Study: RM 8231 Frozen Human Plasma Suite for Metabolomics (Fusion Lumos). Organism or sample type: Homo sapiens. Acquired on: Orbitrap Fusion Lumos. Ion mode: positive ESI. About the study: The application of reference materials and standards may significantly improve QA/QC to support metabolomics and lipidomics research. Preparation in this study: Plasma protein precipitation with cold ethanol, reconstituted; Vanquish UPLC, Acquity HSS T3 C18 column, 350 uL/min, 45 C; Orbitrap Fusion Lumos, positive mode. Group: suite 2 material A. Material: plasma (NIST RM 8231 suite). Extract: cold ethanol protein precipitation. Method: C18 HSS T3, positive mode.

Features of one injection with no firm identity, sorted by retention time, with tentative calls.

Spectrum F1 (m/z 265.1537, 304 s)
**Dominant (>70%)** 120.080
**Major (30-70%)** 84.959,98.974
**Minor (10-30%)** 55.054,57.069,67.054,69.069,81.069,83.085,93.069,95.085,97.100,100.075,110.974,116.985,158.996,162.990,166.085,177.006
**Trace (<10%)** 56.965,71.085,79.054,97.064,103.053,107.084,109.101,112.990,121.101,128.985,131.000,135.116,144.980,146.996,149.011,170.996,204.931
C14H21N2O3+; most likely C14H20N2O3 as [M+H]+. No structure assigned. A better scan would help confirm this. Estimated probability 0.90.
Possible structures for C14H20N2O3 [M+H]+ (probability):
2-(5-aminopentanoylamino)-3-phenylpropanoic acid, NCCCCC(=O)NC(Cc1ccccc1)C(=O)O 0.27
2-(4-aminopentanoylamino)-3-phenylpropanoic acid, CC(N)CCC(=O)NC(Cc1ccccc1)C(=O)O 0.25
2-[(4-amino-2-methylbutanoyl)amino]-3-phenylpropanoic acid, CC(CCN)C(=O)NC(Cc1ccccc1)C(=O)O 0.04
not listed 0.44
Peak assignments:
166.085 = C9H12NO2+ (C5H9NO lost)
135.116 = C10H15+
121.101 = C9H13+
120.080 = C8H10N+
109.101 = C8H13+
107.084 = C8H11+
103.053 = C8H7+
100.075 = C5H10NO+
97.100 = C7H13+
97.064 = C6H9O+
95.085 = C7H11+
93.069 = C7H9+
83.085 = C6H11+
81.069 = C6H9+
79.054 = C6H7+
71.085 = C5H11+
69.069 = C5H9+
67.054 = C5H7+
57.069 = C4H9+
55.054 = C4H7+

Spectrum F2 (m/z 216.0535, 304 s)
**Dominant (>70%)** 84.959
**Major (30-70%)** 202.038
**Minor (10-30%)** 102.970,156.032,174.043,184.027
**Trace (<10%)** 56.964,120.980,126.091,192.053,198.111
Likely calcium adduct ion: CaC7H14NO4+. Estimated probability 0.63.

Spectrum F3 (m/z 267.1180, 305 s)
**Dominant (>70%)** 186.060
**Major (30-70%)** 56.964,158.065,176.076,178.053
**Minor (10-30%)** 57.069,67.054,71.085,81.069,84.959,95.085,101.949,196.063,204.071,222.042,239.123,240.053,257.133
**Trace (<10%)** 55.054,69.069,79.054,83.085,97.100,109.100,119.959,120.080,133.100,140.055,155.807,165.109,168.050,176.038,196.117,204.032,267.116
Precursor loses CO to 239.123. Small ions: 109.100 C8H13+, 95.085 C7H11+, 83.085 C6H11+, 81.069 C6H9+, 79.054 C6H7+, 71.085 C5H11+, 69.069 C5H9+, 67.054 C5H7+, 57.069 C4H9+, 55.054 C4H7+. Formula: undetermined. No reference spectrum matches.

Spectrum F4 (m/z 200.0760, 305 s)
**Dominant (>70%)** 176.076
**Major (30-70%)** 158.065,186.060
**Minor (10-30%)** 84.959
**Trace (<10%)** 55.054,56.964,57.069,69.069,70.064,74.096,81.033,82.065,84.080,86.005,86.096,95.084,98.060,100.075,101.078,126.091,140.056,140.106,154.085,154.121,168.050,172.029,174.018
Precursor loses C2H2O to 158.065. Formula: undetermined. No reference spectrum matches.

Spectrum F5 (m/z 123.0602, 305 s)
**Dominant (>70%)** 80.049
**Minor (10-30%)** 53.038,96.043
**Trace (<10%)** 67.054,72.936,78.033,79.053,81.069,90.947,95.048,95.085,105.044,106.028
Formula: undetermined. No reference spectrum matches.

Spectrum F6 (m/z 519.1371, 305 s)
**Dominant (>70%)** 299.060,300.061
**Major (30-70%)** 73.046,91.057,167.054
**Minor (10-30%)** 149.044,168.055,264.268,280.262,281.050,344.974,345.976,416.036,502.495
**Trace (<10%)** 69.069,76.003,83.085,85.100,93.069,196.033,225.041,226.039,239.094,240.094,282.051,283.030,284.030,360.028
Small ions: 149.044 C5H9O5+, 93.069 C7H9+, 85.100 C6H13+, 83.085 C6H11+, 69.069 C5H9+. Formula: undetermined. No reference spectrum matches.

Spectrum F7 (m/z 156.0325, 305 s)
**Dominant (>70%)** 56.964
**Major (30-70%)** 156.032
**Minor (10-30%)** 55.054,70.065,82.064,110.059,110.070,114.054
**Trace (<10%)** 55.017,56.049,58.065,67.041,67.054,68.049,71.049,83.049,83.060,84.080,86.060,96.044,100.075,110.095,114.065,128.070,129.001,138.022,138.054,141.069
Small ions: 110.059 C6H8NO+, 96.044 C5H6NO+, 68.049 C4H6N+, 67.054 C5H7+. Formula: undetermined. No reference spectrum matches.

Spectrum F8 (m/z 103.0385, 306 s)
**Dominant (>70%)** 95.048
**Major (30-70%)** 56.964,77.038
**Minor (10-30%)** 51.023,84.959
Best ion formula, uncertain: C4H7O3+. This spectrum alone may not be enough to confirm it. Much of the strong signal is not assigned to this ion.

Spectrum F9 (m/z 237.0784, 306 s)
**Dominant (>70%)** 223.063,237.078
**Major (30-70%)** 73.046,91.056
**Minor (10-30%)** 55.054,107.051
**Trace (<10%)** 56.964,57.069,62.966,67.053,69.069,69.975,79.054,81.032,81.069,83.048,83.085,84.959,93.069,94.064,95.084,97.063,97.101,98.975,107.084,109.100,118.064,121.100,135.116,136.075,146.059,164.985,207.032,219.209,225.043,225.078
Reads as siloxane background ion. Estimated probability 0.95.

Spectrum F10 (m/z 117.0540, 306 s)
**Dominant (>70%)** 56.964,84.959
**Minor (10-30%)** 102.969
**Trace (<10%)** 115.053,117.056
Best ion formula, uncertain: C5H9O3+. This spectrum alone may not be enough to confirm it. Much of the strong signal is not assigned to this ion.

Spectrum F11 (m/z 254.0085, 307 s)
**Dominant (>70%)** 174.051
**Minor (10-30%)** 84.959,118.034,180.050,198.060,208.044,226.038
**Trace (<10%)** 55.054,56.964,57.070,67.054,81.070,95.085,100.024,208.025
Best ion formula, uncertain: C8H9NNaO5S+. Estimated probability 0.56.
Peak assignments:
174.051 = C8H9NNaO2+ (SO3 lost)
81.070 = C6H9+
67.054 = C5H7+
55.054 = C4H7+

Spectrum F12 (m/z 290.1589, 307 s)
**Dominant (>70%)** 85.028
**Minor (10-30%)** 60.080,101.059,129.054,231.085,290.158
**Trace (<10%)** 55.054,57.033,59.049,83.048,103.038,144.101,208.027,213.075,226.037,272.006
A weak lead: CAR 6:1;O2, C13H23NO6, [M+H]+. Estimated probability 0.76.
Peak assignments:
290.158 = C13H24NO6+ precursor
231.085 = C10H15O6+ (C3H9N lost)
213.075 = C10H13O5+ (C3H11NO lost)
144.101 = C7H14NO2+
129.054 = C6H9O3+
103.038 = C4H7O3+
101.059 = C5H9O2+
85.028 = C4H5O2+
60.080 = C3H10N+
55.054 = C4H7+

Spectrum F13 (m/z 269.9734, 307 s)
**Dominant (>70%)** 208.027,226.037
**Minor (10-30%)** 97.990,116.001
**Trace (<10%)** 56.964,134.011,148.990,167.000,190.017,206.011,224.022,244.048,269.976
Reads as metal adduct ion. Estimated probability 0.67.

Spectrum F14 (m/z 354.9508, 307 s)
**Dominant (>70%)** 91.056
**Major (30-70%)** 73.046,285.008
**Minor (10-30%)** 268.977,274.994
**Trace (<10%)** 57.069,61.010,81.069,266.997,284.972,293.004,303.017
Reads as siloxane background ion. Estimated probability 0.95.

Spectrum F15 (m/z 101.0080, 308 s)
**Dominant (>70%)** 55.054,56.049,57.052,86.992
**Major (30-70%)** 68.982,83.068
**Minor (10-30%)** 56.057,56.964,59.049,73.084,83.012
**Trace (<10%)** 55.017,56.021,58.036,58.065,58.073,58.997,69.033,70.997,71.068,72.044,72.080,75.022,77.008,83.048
Likely magnesium adduct ion: MgC2H5O3+. A better scan would help confirm this. Estimated probability 0.95.

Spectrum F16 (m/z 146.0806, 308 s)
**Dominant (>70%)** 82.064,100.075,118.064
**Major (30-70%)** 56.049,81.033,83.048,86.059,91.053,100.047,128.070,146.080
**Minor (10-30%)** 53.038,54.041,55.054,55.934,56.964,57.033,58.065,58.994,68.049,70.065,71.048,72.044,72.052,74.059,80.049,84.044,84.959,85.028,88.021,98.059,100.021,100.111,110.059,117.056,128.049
Best ion formula, uncertain: C6H12NO3+. Estimated probability 0.51.
Peak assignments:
146.080 = C6H12NO3+ precursor
128.070 = C6H10NO2+ (H2O lost)
110.059 = C6H8NO+ (2 H2O lost)
100.075 = C5H10NO+ (CH2O2 lost)
98.059 = C5H8NO+ (CH4O2 lost)
86.059 = C4H8NO+ (C2H4O2 lost)
85.028 = C4H5O2+ (C2H7NO lost)
84.044 = C4H6NO+ (C2H6O2 lost)
83.048 = C5H7O+ (CH5NO2 lost)
82.064 = C5H8N+ (CH2O2 + H2O lost)
81.033 = C5H5O+ (CH7NO2 lost)
80.049 = C5H6N+ (CH6O3 lost)
74.059 = C3H8NO+ (C3H4O2 lost)
72.044 = C3H6NO+ (C3H6O2 lost)
71.048 = C4H7O+ (C2H5NO2 lost)
70.065 = C4H8N+ (C2H4O3 lost)
68.049 = C4H6N+ (C2H6O3 lost)
58.065 = C3H8N+ (C3H4O3 lost)
57.033 = C3H5O+ (C3H7NO2 lost)
56.049 = C3H6N+ (C3H6O3 lost)
55.054 = C4H7+ (C2H5NO3 lost)
53.038 = C4H5+ (C2H7NO3 lost)
